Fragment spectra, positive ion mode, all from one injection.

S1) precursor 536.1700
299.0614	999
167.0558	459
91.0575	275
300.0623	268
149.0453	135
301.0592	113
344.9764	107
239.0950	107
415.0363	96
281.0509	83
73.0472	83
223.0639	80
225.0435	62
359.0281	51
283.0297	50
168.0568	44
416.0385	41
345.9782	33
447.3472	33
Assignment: Likely siloxane background ion. Retention 1.7 min.

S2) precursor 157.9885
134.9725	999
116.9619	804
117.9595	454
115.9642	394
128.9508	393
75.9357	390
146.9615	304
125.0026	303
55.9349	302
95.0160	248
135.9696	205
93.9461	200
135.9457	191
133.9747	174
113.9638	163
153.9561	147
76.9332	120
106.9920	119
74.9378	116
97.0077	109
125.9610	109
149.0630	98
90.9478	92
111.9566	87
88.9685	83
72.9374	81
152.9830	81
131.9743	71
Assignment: Likely inorganic or metal-containing ion. Retention 1.7 min.

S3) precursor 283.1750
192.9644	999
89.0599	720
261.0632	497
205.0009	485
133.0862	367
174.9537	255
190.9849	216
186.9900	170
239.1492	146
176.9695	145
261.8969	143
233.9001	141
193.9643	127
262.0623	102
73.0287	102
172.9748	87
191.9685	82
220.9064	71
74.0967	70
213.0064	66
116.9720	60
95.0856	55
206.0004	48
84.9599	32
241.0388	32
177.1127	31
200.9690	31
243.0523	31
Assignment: Main product ions: 133.0862 C6H13O3+, 89.0599 C4H9O2+. Ion formula probably C12H27O7+. Much of the strong signal is not assigned to this ion. Retention 1.8 min.

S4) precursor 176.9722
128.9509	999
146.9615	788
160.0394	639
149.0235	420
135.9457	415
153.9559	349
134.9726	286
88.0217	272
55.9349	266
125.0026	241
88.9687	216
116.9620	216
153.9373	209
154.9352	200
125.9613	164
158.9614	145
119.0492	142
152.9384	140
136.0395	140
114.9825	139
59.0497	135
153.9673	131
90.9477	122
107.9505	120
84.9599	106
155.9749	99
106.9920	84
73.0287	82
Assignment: Likely inorganic or metal-containing ion. Retention 1.8 min.

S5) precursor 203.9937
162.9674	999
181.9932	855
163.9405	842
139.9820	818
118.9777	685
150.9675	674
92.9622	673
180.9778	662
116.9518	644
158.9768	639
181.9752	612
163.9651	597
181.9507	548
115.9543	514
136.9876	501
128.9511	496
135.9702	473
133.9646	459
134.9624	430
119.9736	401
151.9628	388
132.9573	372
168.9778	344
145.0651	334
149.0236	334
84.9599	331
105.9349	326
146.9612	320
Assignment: Likely inorganic or metal-containing ion. Retention 1.7 min.

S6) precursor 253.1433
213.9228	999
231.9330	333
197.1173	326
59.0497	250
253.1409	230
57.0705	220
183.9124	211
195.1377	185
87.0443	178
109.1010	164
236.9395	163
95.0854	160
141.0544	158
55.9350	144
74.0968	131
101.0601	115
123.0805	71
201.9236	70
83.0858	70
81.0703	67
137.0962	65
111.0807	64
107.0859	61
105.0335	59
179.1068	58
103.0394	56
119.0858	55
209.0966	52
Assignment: Fragment formulas: 197.1173 C11H17O3+, 195.1377 C12H19O2+, 109.1010 C8H13+, 87.0443 C4H7O2+, 59.0497 C3H7O+, 57.0705 C4H9+. Ion formula probably C14H21O4+. Retention 1.8 min.

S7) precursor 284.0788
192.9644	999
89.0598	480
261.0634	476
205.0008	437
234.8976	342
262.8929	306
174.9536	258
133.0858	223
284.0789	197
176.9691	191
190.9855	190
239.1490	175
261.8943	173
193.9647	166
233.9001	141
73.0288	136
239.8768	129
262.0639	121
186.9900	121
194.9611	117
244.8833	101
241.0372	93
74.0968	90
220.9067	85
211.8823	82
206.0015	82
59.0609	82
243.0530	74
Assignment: Low-mass fragments fit 89.0598 C4H9O2+, 74.0968 C4H12N+, 73.0288 C3H5O2+, 59.0609 C2H7N2+. Possible markers: 89.0598 (polyethylene glycol unit). Retention 1.8 min.

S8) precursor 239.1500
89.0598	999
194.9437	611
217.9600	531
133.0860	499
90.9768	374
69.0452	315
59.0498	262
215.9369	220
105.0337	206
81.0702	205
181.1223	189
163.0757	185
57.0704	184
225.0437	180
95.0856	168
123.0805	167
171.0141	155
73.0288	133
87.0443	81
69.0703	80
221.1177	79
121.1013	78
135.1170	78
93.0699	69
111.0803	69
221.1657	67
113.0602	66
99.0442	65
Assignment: Low-mass fragments fit 95.0856 C7H11+, 93.0699 C7H9+, 89.0598 C4H9O2+, 69.0452 C3H5N2+, 59.0498 C3H7O+, 57.0704 C4H9+. Possible markers: 89.0598 (polyethylene glycol unit). Retention 1.7 min.

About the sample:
MS platform: Q Exactive
Preparation in this study: Thermo Vanquish UHPLC coupled to Q Exactive, data-dependent acquisition, positive ionisation mode.
This injection: method: Q Exactive, Vanquish, DDA, positive mode
Study: cyclic peptide 94NPD2 - positive mode
